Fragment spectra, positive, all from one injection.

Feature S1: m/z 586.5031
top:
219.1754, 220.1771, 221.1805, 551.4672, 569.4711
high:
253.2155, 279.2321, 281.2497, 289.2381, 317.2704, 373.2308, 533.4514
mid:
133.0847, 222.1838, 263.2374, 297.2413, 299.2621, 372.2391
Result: Ion formula probably C34H68NO6+. This spectrum alone may not be enough to confirm it. RT = 145 s

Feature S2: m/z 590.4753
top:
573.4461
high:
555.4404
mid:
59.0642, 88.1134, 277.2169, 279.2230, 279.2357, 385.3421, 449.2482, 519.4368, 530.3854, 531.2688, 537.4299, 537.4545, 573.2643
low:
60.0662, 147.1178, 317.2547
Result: Formula candidates: C31H64N3O7+ (score 0.10, explains 56%). Neutral losses: H2O + NH3 to 555.4404. RT = 147 s

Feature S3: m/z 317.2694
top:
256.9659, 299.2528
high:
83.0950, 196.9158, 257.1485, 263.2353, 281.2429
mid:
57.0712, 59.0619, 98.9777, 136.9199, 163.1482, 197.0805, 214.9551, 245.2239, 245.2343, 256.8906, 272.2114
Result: Ion formula probably C18H37O4+. This scan alone may not settle the call. Some main peaks are unassigned, so the spectrum may be mixed. RT = 171 s

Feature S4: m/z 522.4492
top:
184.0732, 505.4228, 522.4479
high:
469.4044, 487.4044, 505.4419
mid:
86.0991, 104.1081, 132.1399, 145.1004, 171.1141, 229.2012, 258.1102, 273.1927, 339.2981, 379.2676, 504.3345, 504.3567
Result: Neutral losses: NH3 to 505.4228. By mass alone: 104.1081 C5H14NO+. RT = 172 s

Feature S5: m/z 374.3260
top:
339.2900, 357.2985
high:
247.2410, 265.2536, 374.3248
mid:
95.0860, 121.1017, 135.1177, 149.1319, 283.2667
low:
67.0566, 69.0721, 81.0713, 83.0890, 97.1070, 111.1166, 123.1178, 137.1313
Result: Ion formula C21H44NO4+; adduct and structure open. Another ion of the same compound would help confirm this. Estimated probability 0.95. RT = 174 s.
Peaks: 95.0860: C7H11+; 121.1017: C9H13+; 135.1177: C10H15+; 149.1319: C11H17+; 265.2536: C18H33O+; 339.2900: C21H39O3+; 374.3248: C21H44NO4+ precursor

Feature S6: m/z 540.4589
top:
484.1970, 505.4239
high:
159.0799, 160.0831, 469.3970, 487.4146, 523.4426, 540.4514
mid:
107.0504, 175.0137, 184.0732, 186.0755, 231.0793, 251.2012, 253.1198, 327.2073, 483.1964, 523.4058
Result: Ion formula probably C32H62NO5+. This spectrum alone may not be enough to confirm it. RT = 174 s

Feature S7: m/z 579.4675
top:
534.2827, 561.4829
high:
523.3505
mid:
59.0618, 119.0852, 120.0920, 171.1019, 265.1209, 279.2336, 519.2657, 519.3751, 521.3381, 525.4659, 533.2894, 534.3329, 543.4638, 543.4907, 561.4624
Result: Neutral losses: HCl to 543.4907. By mass alone: 119.0852 C9H11+. RT = 177 s

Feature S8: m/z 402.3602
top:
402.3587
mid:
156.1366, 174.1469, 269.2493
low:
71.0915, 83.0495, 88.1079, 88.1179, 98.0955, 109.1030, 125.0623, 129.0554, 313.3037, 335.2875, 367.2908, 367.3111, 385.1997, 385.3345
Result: Neutral losses: NH3 to 385.3345. By mass alone: 129.0554 C6H9O3+. RT = 199 s

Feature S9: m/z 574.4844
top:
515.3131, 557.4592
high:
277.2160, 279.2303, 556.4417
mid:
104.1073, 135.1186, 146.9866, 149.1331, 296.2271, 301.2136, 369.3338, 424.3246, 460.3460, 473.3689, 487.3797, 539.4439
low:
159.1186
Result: Neutral losses: NH3 to 557.4592. By mass alone: 149.1331 C11H17+, 104.1073 C5H14NO+. RT = 205 s

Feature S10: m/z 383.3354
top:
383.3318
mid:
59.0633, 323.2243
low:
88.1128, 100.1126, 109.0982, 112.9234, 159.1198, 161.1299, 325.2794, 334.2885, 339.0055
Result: By mass alone: 100.1126 C6H14N+, 88.1128 C5H14N+. RT = 207 s

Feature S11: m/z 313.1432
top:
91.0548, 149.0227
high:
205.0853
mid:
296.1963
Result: Ion formula C19H21O4+; adduct and structure open. Class: Benzene and substituted derivatives. Estimated probability 1.00. RT = 209 s.
Peaks: 91.0548: C7H7+; 205.0853: C12H13O3+

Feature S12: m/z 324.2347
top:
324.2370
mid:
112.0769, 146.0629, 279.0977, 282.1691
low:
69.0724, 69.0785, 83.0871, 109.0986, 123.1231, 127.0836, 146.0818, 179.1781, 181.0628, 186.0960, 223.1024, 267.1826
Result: Formula candidates: C19H34NOS+ (score 0.64, explains 39%). Top candidate: [M+H]+ of C19H33NOS. If C19H34NOS+: main product ions: 186.0960 C9H16NOS+, 146.0629 C6H12NOS+, 112.0769 C6H10NO+. RT = 209 s

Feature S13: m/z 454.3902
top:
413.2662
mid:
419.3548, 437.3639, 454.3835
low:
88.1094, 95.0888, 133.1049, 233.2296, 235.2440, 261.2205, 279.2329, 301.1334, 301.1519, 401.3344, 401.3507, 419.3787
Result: Neutral losses: NH3 to 437.3639, H2O + NH3 to 419.3548. RT = 213 s

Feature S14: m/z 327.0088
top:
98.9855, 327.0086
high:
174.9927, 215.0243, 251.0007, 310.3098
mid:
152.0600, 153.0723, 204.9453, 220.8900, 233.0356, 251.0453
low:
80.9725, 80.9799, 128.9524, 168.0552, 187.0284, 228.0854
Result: Ion C9H19Cl3O4P+, likely [M+H]+ of C9H18Cl3O4P; structure open. RT = 215 s

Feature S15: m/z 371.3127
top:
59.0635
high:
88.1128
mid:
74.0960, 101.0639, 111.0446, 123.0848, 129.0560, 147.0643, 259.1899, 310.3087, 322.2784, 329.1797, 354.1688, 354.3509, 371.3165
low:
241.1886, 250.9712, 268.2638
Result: By mass alone: 111.0446 C6H7O2+, 88.1128 C5H14N+, 74.0960 C4H12N+. RT = 215 s

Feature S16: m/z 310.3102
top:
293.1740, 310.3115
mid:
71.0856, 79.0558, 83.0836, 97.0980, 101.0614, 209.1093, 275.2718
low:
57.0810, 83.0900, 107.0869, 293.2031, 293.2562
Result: Ion formula probably C20H40NO+. This spectrum alone may not be enough to confirm it. RT = 217 s

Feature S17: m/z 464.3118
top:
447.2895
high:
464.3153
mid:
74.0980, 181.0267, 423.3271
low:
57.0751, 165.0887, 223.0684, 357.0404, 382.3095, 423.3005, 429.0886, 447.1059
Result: Formula candidates: C23H47NO6P+ (score 0.37, explains 50%). RT = 220 s

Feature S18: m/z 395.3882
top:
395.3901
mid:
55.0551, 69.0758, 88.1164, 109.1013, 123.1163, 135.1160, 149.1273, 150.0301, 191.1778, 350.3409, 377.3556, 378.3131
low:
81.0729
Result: By mass alone: 150.0301 C6H4N3O2+, 123.1163 C9H15+, 109.1013 C8H13+, 55.0551 C4H7+. RT = 223 s

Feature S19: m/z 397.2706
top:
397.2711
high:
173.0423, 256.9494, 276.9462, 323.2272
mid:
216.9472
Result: Ion formula C21H42KO4+; adduct and structure open. Another ion of the same compound would help confirm this. RT = 223 s

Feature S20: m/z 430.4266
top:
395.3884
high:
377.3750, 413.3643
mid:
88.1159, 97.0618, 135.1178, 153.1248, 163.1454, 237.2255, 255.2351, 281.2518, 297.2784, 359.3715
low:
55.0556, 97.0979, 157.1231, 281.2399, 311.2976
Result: Ion formula probably C26H56NO3+. This scan alone may not settle the call. RT = 223 s

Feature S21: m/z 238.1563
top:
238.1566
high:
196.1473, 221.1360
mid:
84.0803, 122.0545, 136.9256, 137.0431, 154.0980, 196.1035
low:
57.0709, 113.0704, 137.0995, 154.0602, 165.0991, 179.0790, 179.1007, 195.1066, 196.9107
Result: Neutral losses: C2H2O to 196.1473. By mass alone: 113.0704 C5H9N2O+, 84.0803 C5H10N+, 57.0709 C4H9+. RT = 227 s

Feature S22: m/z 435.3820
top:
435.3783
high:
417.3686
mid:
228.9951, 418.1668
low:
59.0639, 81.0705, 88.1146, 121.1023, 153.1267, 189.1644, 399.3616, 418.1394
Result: By mass alone: 121.1023 C9H13+, 81.0705 C6H9+. RT = 235 s

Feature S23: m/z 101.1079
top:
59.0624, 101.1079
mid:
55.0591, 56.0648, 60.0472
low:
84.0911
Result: Ion formula probably C5H13N2+. Possibly formed in the source. RT = 239 s

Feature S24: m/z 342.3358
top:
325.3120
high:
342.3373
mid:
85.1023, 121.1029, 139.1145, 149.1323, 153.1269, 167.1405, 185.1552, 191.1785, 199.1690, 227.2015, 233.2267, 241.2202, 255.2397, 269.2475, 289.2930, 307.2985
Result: Ion formula C21H44NO2+; adduct and structure open. This scan alone may not settle the call. Estimated probability 0.92. RT = 243 s.
Peaks: 85.1023: C6H13+; 149.1323: C11H17+; 153.1269: C10H17O+; 185.1552: C11H21O2+; 199.1690: C12H23O2+; 227.2015: C14H27O2+; 269.2475: C17H33O2+; 325.3120: C21H41O2+; 342.3373: C21H44NO2+ precursor

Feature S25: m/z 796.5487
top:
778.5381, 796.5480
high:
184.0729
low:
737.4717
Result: Ion formula probably C44H79NO9P+. Estimated probability 0.58. RT = 257 s.
Peaks: 184.0729: C5H15NO4P+; 778.5381: C44H77NO8P+; 796.5480: C44H79NO9P+ precursor

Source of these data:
Study design: Mice fed a 5% ethanol diet for 10 days were injected with adenovirus expressing shRNA against Bmal1 or a control shRNA (Lacz) to test how Bmal1 knockdown affects liver metabolism. Liver tissue from each group was pooled. Pooled plasma, lipid standards and pooled experiment samples served as QC and standards.
Run type: pooled QC
Method: positive mode
Dataset: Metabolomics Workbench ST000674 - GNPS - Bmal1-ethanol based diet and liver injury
Tags: Metabolomics Workbench, ST000674, MS analysis
